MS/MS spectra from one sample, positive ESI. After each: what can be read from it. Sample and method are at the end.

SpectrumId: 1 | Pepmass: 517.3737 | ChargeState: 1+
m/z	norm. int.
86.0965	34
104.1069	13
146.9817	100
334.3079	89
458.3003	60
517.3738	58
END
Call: Losses from the precursor: C3H9N to 458.3003. Low-mass fragments fit 104.1069 C5H14NO+, 86.0965 C5H12N+. Eluted at 283 s.

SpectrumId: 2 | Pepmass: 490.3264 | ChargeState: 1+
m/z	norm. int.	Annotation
86.0965	17	C5H12N+
104.1069	83	C5H14NO+
146.9817	7	C2H5NaO4P+
387.2262	2
431.2529	100	C20H41NaO6P+ (loss of C3H9N)
490.3262	30	C23H50NNaO6P+ (precursor)
END
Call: Probably LPC O-15:0, C23H50NO6P, as [M+Na]+. Eluted at 283 s.

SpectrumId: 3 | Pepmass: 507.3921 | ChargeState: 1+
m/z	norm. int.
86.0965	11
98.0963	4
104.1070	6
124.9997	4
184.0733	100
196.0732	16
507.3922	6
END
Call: Low-mass fragments fit 104.1070 C5H14NO+, 86.0965 C5H12N+. Eluted at 285 s.

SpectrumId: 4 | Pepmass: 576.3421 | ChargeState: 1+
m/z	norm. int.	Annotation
86.0965	18	C5H12N+
104.1070	100	C5H14NO+
146.9817	9	C2H5NaO4P+
473.2430	2
517.2686	92	C27H43NaO6P+ (loss of C3H9N)
576.3426	16	C30H52NNaO6P+ (precursor)
END
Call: Best ion formula, uncertain: C30H52NNaO6P+. Class: Glycerophospholipids. This ion alone may not settle the call. Eluted at 286 s.

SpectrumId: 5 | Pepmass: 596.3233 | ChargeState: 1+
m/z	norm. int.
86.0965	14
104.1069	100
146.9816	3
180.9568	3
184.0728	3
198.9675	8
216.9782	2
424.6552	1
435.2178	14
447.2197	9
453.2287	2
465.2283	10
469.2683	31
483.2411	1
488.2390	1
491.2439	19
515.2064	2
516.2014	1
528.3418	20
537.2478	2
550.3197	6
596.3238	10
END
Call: Low-mass fragments fit 104.1069 C5H14NO+, 86.0965 C5H12N+. Eluted at 288 s.

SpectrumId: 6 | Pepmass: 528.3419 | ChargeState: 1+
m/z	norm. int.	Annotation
86.0965	18	C5H12N+
104.1069	93	C5H14NO+
146.9817	9	C2H5NaO4P+
425.2414	2
469.2685	100	C23H43NaO6P+ (loss of C3H9N)
528.3419	27	C26H52NNaO6P+ (precursor)
END
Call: Probably LPC O-18:2, C26H52NO6P, as [M+Na]+. Eluted at 288 s.

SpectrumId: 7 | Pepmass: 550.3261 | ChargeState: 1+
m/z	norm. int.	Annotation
86.0965	13	C5H12N+
104.1069	100	C5H14NO+
491.2528	33	C25H41NaO6P+ (loss of C3H9N)
550.3272	10	C28H50NNaO6P+ (precursor)
END
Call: Best ion formula, uncertain: C28H50NNaO6P+. This ion alone may not settle the call. Eluted at 289 s.

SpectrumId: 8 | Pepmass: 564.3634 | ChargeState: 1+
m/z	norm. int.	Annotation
84.0926	1
86.0965	12	C5H12N+
104.1069	100	C5H14NO+
144.1079	1
146.9815	2
153.9796	1
184.0730	3
198.9684	2
202.9645	1
381.2970	3
461.2639	14	C21H43NaO7P+
505.2900	99	C23H47NaO8P+ (loss of C3H9N)
564.3621	13	C26H56NNaO8P+ (precursor)
END
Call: Best ion formula, uncertain: C26H56NNaO8P+. Eluted at 289 s.

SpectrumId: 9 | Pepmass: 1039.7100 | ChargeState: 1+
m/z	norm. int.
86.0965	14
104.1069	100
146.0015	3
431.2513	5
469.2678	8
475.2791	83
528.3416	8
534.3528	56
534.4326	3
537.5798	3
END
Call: Low-mass fragments fit 104.1069 C5H14NO+, 86.0965 C5H12N+. Eluted at 289 s.

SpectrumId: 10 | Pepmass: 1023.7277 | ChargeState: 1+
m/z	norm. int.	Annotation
86.0963	10	C5H12N+
91.9014	6
104.1069	100	C5H14NO+
151.8913	5
180.8204	5
184.0728	12
338.6599	6
481.3099	5
512.3698	58
END
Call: Best ion formula, uncertain: C50H109N2O14P2+. This ion alone may not settle the call. Eluted at 290 s.

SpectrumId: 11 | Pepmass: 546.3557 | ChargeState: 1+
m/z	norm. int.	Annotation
86.0965	11	C5H12N+
89.0595	1
98.0964	6	C6H12N+
104.1068	14	C5H14NO+
116.1069	18	C6H14NO+
124.9996	4	C2H6O4P+
133.0862	1
184.0731	100
443.2532	1
487.2791	13	C25H44O7P+ (loss of C3H9N)
546.3525	4	C28H53NO7P+ (precursor)
END
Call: Tentatively the lipid LPC 20:3 (C28H52NO7P, [M+H]+). Eluted at 290 s.

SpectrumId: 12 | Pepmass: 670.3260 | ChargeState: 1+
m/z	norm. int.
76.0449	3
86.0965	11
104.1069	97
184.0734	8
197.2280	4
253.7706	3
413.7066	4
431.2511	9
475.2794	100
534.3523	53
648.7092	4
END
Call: Low-mass fragments fit 104.1069 C5H14NO+, 86.0965 C5H12N+. Eluted at 290 s.

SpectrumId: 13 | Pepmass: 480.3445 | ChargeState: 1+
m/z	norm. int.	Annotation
81.0701	2
83.0857	3
86.0965	9	C5H12N+
89.0597	3
95.0854	2
97.1011	2
104.1069	100	C5H14NO+
109.1011	1
121.1011	1
124.9998	8	C2H6O4P+
133.0860	2
135.1169	1
184.0732	14
339.2894	27	C21H39O3+
480.3446	24	C24H51NO6P+ (precursor)
END
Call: Likely formula C24H50NO6P ([M+H]+, ion C24H51NO6P+). Eluted at 291 s.

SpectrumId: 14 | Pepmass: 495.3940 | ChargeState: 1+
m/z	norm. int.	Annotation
86.0965	11	C5H12N+
104.1069	26	C5H14NO+
105.1103	6
124.9997	5	C2H6O4P+
184.0732	100
END
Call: Best ion formula, uncertain: C25H56N2O5P+. Eluted at 291 s.

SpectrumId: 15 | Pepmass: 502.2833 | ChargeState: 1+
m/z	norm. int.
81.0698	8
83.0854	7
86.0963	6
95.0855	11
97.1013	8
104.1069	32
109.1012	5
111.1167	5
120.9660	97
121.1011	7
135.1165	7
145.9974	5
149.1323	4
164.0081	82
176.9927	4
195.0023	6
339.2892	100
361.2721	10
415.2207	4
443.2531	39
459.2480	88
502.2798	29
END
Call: Low-mass fragments fit 135.1165 C10H15+, 121.1011 C9H13+, 109.1012 C8H13+, 104.1069 C5H14NO+, 97.1013 C7H13+, 95.0855 C7H11+, 86.0963 C5H12N+, 83.0854 C6H11+, 81.0698 C6H9+. Eluted at 294 s.

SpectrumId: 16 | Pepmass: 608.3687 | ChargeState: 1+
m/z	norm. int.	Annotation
86.0964	16	C5H12N+
104.1069	100	C5H14NO+
146.9817	4
184.0731	5
425.2993	1
505.2700	9	C26H43NaO6P+
549.2944	100	C28H47NaO7P+ (loss of C3H9N)
608.3693	11	C31H56NNaO7P+ (precursor)
END
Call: Tentatively the lipid LPC 23:4 (C31H56NO7P, [M+Na]+). This ion alone may not settle the call. Eluted at 294 s.

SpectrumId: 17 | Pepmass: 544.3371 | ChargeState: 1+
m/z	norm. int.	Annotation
81.0700	6	C6H9+
83.0856	6	C6H11+
86.0965	30	C5H12N+
93.0698	2
95.0854	6	C7H11+
97.1010	5	C7H13+
104.1069	5	C5H14NO+
107.0851	2
109.1011	3
111.1165	2
121.1011	4
123.1169	1
135.1166	4	C10H15+
146.9816	100	C2H5NaO4P+
149.1323	2
184.0723	3
247.2418	2
265.2524	2
339.2892	39
361.2727	3
485.2634	71	C23H43NaO7P+ (loss of C3H9N)
544.3366	38	C26H52NNaO7P+ (precursor)
END
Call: Tentatively the lipid LPC 18:1 (C26H52NO7P, [M+Na]+). Eluted at 294 s.

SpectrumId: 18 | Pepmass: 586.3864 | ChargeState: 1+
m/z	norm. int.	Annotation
86.0965	12	C5H12N+
91.0543	1
104.1069	100	C5H14NO+
124.9997	5	C2H6O4P+
146.9819	2
184.0731	18
459.2474	8	C23H40O7P+
466.1983	1
518.3212	6	C26H49NO7P+ (loss of C5H8)
586.3860	21	C31H57NO7P+ (precursor)
END
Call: Tentatively the lipid LPC 23:4 (C31H56NO7P, [M+H]+). Eluted at 295 s.

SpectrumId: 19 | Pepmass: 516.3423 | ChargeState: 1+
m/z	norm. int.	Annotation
86.0965	17	C5H12N+
98.0962	3
104.1069	87	C5H14NO+
116.1069	6	C6H14NO+
120.9658	2
146.9816	9	C2H5NaO4P+
339.2893	3
413.2404	1
457.2687	100	C22H43NaO6P+ (loss of C3H9N)
459.2472	3
516.3419	25	C25H52NNaO6P+ (precursor)
END
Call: Likely formula C25H52NO6P ([M+Na]+, ion C25H52NNaO6P+). Class: Glycerophospholipids. Eluted at 296 s.

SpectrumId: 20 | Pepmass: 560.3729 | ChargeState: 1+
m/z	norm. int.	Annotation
86.0964	21	C5H12N+
104.1070	99	C5H14NO+
106.0243	2
126.0570	2
143.8165	2
146.9815	6	C2H5NaO4P+
162.9558	2
184.0721	4
288.9215	2
339.2862	2
457.2706	8	C22H43NaO6P+
501.2954	100	C24H47NaO7P+ (loss of C3H9N)
560.3712	13	C27H56NNaO7P+ (precursor)
END
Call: Likely formula C27H56NO7P ([M+Na]+, ion C27H56NNaO7P+). Class: Glycerophospholipids. Eluted at 297 s.

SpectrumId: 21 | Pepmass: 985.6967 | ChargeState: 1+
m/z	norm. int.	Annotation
86.0965	14	C5H12N+
104.1069	100	C5H14NO+
129.1360	4
146.9818	7
411.2737	4
445.2686	94
504.3421	75
611.1293	4
END
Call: Best ion formula, uncertain: C48H104N2NaO12P2+. Eluted at 298 s.

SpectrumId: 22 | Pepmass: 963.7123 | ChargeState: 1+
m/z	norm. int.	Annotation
86.0965	7	C5H12N+
104.1069	100	C5H14NO+
124.9997	4	C2H6O4P+
184.0731	12
482.3602	47
963.7120	1	C48H105N2O12P2+ (precursor)
END
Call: Best ion formula, uncertain: C48H105N2O12P2+. Eluted at 300 s.

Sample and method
Species: Tunicata
Mass spectrometer: 6545 Q-TOF LC/MS
Preparation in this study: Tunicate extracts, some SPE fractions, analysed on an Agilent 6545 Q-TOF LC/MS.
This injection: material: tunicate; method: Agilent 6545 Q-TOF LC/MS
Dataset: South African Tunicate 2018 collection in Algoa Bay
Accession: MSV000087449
